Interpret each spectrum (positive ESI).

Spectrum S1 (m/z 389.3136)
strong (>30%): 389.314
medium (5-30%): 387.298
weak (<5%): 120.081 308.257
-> Composition C22H42N2NaO2+; not identified further. Another ion of the same compound would help confirm this. Retention 16.0 min.

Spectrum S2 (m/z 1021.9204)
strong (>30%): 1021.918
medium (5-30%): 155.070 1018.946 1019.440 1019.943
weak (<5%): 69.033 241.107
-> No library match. Formula: undetermined. Small ions: 155.070 C8H11O3+, 69.033 C4H5O+. Retention 16.2 min.

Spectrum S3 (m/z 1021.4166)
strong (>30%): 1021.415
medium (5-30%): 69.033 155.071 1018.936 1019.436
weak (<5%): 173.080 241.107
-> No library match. Formula: undetermined. Small ions: 155.071 C8H11O3+, 69.033 C4H5O+. Retention 16.2 min.

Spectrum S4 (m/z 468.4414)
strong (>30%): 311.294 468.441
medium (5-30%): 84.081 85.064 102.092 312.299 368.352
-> [M+H]+ of C29H57NO3; a weak lead is CCCCCCCCCCCCCCCCCC(=O)OCCN1C(C)(C)CC(O)CC1(C)C or something close to it. Likely class: Fatty Acyls. Estimated probability 0.69. Retention 16.4 min.
Ranked candidates for C29H57NO3 [M+H]+: CCCCCCCCCCCCCCCCCC(=O)OCCN1C(C)(C)CC(O)CC1(C)C: 69% | none of these: 31%

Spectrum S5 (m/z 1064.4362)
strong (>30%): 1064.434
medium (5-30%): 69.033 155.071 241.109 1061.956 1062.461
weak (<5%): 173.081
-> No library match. Formula: undetermined. Small ions: 155.071 C8H11O3+, 69.033 C4H5O+. Retention 16.4 min.

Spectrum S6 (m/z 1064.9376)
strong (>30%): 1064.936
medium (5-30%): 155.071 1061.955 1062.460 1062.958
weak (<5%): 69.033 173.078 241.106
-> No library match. Formula: undetermined. Small ions: 155.071 C8H11O3+, 69.033 C4H5O+. Retention 16.4 min.

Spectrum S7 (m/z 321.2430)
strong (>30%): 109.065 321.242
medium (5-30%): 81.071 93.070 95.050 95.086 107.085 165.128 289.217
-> Ion C20H33O3+, likely [M+H]+ of C20H32O3; structure open. Estimated probability 0.82. Retention 16.7 min.

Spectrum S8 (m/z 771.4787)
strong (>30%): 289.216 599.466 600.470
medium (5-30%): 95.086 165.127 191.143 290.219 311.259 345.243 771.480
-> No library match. Formula: undetermined. Small ions: 95.086 C7H11+. Retention 16.7 min.

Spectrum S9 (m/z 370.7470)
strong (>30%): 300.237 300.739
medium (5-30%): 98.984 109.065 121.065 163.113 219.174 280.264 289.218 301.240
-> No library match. Formula: undetermined. Small ions: 121.065 C8H9O+, 109.065 C7H9O+. Retention 16.8 min.

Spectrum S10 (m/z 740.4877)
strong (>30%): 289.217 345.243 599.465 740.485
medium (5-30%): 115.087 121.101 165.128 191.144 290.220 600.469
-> Tentative composition C40H71NO9P+. Estimated probability 0.61. Retention 16.8 min.

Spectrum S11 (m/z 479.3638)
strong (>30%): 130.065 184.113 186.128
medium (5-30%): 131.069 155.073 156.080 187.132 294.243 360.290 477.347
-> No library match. Ranked ion formulas (unconfirmed): C31H47N2O2+, score 0.69. If right, neutral C31H46N2O2, [M+H]+. Small ions: 130.065 C9H8N+. Commonly read as 130.065 (indole methylene), though other structures fit. Retention 17.2 min.

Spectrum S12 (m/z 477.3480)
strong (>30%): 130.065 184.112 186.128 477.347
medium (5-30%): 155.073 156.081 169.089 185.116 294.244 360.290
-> Tentative composition C31H45N2O2+. Estimated probability 0.61. Retention 17.2 min.

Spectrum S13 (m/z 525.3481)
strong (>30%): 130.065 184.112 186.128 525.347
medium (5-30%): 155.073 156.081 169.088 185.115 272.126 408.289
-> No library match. Formula: undetermined. Small ions: 156.081 C11H10N+, 130.065 C9H8N+. Commonly read as 130.065 (indole methylene), though other structures fit. Retention 17.2 min.

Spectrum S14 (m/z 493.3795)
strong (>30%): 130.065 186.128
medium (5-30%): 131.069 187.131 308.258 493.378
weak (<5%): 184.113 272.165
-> Tentative composition C32H49N2O2+. Estimated probability 0.59. Retention 17.3 min.

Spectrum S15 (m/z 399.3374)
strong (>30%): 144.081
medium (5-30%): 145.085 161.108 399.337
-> [M+H]+ of C26H42N2O; a weak lead is N-Palmitoyltryptamine, CCCCCCCCCCCCCCCC(=O)NCCc1c[nH]c2ccccc12 or something close to it. Likely class: Indoles and derivatives. Estimated probability 0.53. Retention 17.5 min.
Ranked candidates for C26H42N2O [M+H]+: N-Palmitoyltryptamine, CCCCCCCCCCCCCCCC(=O)NCCc1c[nH]c2ccccc12: 53% | none of these: 47%

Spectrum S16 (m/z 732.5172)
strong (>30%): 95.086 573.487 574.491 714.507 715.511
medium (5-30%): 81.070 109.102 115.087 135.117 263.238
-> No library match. Ranked ion formulas (unconfirmed): C41H70N3O8+, score 0.47. Losses from the precursor: H2O to 714.507. Small ions: 135.117 C10H15+, 115.087 C5H11N2O+, 109.102 C8H13+, 95.086 C7H11+, 81.070 C6H9+. Retention 17.6 min.

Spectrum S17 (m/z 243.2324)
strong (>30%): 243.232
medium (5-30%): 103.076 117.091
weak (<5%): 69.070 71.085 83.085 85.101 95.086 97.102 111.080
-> [M+H]+ of C15H30O2; probably Methyl tetradecanoate, CCCCCCCCCCCCCC(=O)OC or a near isomer. Likely class: Fatty Acyls. Estimated probability 0.71. Retention 17.7 min.
Ranked candidates for C15H30O2 [M+H]+: Methyl tetradecanoate, CCCCCCCCCCCCCC(=O)OC: 71% | none of these: 29%

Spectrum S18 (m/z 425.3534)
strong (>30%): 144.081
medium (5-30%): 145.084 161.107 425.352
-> Tentatively the lipid FA 18:1 amide of tryptamine (C28H44N2O, [M+H]+). Estimated probability 0.53. Retention 17.7 min.

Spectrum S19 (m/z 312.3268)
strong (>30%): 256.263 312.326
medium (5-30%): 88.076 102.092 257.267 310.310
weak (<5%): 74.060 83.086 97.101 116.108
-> Ion C20H42NO+, likely [M+H]+ of C20H41NO; structure open. Estimated probability 0.97. Retention 17.7 min.
Ranked candidates for C20H41NO [M+H]+: Palmitamide, N-isobutyl-, CCCCCCCCCCCCCCCC(=O)NCC(C)C: 9% | N-butylhexadecanamide, CCCCCCCCCCCCCCCC(=O)NCCCC: 8% | none of these: 83%

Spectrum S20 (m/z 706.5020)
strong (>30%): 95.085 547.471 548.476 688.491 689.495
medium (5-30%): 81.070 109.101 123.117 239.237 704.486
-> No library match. Formula: undetermined. Losses from the precursor: H2O to 688.491. Small ions: 123.117 C9H15+, 109.101 C8H13+, 95.085 C7H11+, 81.070 C6H9+. Retention 17.9 min.

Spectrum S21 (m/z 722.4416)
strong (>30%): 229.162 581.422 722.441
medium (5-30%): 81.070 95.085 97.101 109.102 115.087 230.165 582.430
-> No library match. Formula: undetermined. Losses from the precursor: C2H8NO4P to 581.422. Small ions: 115.087 C5H11N2O+, 109.102 C8H13+, 97.101 C7H13+, 95.085 C7H11+, 81.070 C6H9+. Retention 17.9 min.

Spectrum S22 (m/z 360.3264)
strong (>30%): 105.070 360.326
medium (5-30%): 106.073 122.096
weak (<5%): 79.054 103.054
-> [M+H]+ of C24H41NO; probably C16 0 N-Acyl 2-phenylethylamine, CCCCCCCCCCCCCCCC(=O)NCCc1ccccc1 or a near isomer. Likely class: Fatty Acyls. Estimated probability 0.80. Retention 18.1 min.
Ranked candidates for C24H41NO [M+H]+: C16 0 N-Acyl 2-phenylethylamine, CCCCCCCCCCCCCCCC(=O)NCCc1ccccc1: 80% | none of these: 20%

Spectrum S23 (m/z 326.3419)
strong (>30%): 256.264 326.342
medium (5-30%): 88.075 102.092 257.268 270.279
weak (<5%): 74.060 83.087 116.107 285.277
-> Ion C21H44NO+, likely [M+H]+ of C21H43NO; structure open. Likely class: Fatty Acyls. Estimated probability 0.95. Retention 18.3 min.
Ranked candidates for C21H43NO [M+H]+: amylamine-C16:0, CCCCCCCCCCCCCCCC(=O)NCCCCC: 16% | N-(3-methylbutyl)hexadecanamide, CCCCCCCCCCCCCCCC(=O)NCCC(C)C: 10% | CCCCCCCCCCCCCCCC(=O)NCC(C)CC (in silico): 6% | none of these: 68%

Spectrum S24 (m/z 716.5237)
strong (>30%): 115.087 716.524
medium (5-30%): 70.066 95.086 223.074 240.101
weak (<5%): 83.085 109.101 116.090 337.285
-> Composition C39H75NO8P+; not identified further. This scan alone may not settle the call. Retention 18.5 min.

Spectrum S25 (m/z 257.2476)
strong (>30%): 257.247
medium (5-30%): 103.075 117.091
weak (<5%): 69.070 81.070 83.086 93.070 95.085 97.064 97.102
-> [M+H]+ of C16H32O2; a weak lead is Methyl pentadecanoate, CCCCCCCCCCCCCCC(=O)OC or something close to it. Likely class: Fatty Acyls. Estimated probability 0.69. Retention 18.5 min.
Ranked candidates for C16H32O2 [M+H]+: Methyl pentadecanoate, CCCCCCCCCCCCCCC(=O)OC: 69% | none of these: 31%

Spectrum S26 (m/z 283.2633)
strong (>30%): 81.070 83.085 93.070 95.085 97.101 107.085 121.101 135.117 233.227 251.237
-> Composition C18H35O2+; not identified further. Likely class: Fatty Acyls. Estimated probability 1.00. Retention 18.7 min.

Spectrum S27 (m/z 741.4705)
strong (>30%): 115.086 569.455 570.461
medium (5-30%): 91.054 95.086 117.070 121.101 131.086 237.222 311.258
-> Composition C40H70O10P+; not identified further. Retention 18.7 min.

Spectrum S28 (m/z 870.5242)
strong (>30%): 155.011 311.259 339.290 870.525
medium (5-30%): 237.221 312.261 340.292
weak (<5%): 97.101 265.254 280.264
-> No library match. Formula: undetermined. Small ions: 97.101 C7H13+. Retention 19.2 min.

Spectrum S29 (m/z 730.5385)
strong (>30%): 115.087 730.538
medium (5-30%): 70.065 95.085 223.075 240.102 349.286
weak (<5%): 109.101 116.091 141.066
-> Composition C40H77NO8P+; not identified further. This scan alone may not settle the call. Much of the strong signal is not assigned to this ion. Retention 19.3 min.

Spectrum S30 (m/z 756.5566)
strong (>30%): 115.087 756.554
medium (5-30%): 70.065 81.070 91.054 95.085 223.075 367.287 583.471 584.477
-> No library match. Formula: undetermined. Small ions: 115.087 C5H11N2O+, 95.085 C7H11+, 91.054 C7H7+, 81.070 C6H9+, 70.065 C4H8N+. Retention 19.3 min.

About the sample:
Species: Vibrio coralliilyticus
Mass spectrometer: impact II
Study design: Reference dataset of bacterial culture extracts contributed to the microbeMASST library. It includes Burkholderia thailandensis isolates grown in culture and Vibrio coralliilyticus and Pseudoalteromonas strains isolated from coral. Culture medium blanks are included.
Material: bacterial culture from coral isolate
Extract: dried (lyophilized) material
Keywords: microbeMAAST, Burkholderia, Virbrio
Accession: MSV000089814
